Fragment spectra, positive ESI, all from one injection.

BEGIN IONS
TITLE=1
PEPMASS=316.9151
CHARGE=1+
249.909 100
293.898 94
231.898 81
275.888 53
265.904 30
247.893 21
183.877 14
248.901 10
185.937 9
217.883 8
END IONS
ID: Reads as inorganic or metal-containing ion. Retention time: 10.1 min.

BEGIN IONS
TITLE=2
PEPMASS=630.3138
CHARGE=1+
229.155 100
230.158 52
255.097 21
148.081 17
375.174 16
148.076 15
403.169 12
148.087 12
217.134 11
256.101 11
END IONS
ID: Likely formula C31H43N5O9 ([M+H]+, ion C31H44N5O9+). A better scan would help confirm this. Retention time: 9.8 min.
Peak assignments: 217.134 C13H17N2O+; 229.155 C11H21N2O3+; 255.097 C11H15N2O5+; 375.174 C28H23O+; 403.169 C15H25N5O8+•

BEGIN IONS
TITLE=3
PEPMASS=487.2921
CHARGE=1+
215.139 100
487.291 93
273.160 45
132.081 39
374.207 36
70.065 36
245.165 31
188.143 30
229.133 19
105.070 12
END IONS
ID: Likely formula C26H38N4O5 ([M+H]+, ion C26H39N4O5+). Retention time: 10.2 min.
Peak assignments: 70.065 C4H8N+; 105.070 C8H9+; 132.081 C9H10N+; 188.143 C13H18N+; 215.139 C10H19N2O3+; 229.133 C14H17N2O+; 245.165 C15H21N2O+; 273.160 C16H21N2O2+; 374.207 C20H28N3O4+; 487.291 C26H39N4O5+ precursor

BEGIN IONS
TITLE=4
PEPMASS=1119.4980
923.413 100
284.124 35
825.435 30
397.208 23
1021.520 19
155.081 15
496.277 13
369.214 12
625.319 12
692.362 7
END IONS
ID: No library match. Formula: undetermined. Neutral losses: H3PO4 to 1021.520. By mass alone: 155.081 C7H11N2O2+. Retention time: 10.3 min.

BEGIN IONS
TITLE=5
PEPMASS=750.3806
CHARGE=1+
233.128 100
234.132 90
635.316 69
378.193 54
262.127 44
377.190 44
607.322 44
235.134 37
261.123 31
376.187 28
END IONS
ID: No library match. Formula: undetermined. Retention time: 10.1 min.

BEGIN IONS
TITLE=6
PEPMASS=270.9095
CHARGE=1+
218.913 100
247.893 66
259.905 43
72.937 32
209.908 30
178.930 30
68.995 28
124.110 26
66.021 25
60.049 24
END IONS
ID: Reads as inorganic or metal-containing ion. Retention time: 10.1 min.

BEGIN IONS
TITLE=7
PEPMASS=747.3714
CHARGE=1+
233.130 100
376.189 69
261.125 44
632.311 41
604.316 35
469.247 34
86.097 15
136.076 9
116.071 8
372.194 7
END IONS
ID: Likely formula C39H50N6O9 ([M+H]+, ion C39H51N6O9+). Likely class: Polypeptides. Retention time: 10.2 min.
Candidates for C39H50N6O9 [M+H]+, with the chance of each: CC(C)CC(NC(=O)C(Cc1ccccc1)NC(=O)C1CCC(=O)N1)C(=O)N1CCCC1C(=O)NC(Cc1ccc(O)cc1)C(=O)N1CCCC1C(=O)O (in silico), p=0.18; not listed, p=0.82
Peak assignments: 86.097 C5H12N+; 116.071 C5H10NO2+; 136.076 C8H10NO+; 376.189 C22H24N4O2+•; 469.247 C30H33N2O3+; 604.316 C38H42N3O4+; 632.311 C37H40N6O4+•

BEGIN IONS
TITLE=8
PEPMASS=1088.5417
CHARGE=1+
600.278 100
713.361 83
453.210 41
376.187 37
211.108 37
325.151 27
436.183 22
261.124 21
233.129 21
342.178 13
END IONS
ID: Likely formula C53H73N11O14 ([M+H]+, ion C53H74N11O14+). Retention time: 9.9 min.
Peak assignments: 211.108 C10H15N2O3+; 233.129 C13H17N2O2+; 261.124 C14H17N2O3+

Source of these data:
Species: Escherichia coli
Acquired on: Orbitrap Fusion Lumos
Preparation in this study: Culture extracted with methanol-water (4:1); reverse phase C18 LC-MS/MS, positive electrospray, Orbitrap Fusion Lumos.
Material: bacterial culture
Genotype: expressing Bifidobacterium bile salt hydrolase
Treatment: untreated
Method: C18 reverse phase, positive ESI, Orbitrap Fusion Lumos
Strain: BL21(DE3)
Bile acid set: unconjugated (CD)
Extract: methanol-water (4:1)
Study: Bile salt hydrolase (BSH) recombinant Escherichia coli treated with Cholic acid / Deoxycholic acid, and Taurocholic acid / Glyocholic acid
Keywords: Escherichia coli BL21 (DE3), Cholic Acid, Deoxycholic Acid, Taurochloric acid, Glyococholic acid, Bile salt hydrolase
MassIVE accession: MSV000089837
